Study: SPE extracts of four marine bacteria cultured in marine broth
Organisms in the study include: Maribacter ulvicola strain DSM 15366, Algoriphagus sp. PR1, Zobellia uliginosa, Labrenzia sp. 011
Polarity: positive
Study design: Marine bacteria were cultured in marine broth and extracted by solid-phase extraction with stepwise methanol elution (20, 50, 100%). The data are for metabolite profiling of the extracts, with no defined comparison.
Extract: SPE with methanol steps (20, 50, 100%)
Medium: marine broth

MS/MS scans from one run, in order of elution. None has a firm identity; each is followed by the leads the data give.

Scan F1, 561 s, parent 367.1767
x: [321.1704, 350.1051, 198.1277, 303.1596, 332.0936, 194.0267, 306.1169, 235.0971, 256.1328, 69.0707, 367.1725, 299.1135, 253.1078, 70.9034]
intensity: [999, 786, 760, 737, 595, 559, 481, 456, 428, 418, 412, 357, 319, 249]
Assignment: Precursor loses CH2O2 to 321.1704, CH2O2 + H2O to 303.1596, C5H8 to 299.1135. Small ions: 69.0707 C5H9+. No formula scored well. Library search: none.

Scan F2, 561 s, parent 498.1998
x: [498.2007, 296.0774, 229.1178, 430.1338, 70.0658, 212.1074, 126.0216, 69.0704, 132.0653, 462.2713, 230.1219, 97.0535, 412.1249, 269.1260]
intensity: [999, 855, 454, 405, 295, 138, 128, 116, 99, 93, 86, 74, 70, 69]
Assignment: Small ions: 132.0653 C5H10NO3+, 70.0658 C4H8N+, 69.0704 C5H9+. Commonly read as 70.0658 (proline immonium), though other structures fit. No formula scored well. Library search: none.

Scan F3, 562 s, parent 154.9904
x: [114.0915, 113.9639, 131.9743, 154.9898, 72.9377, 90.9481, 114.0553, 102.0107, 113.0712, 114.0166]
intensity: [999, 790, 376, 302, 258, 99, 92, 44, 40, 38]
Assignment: Reads as iron adduct ion (FeC4H7N2O+). Confidence 0.96.
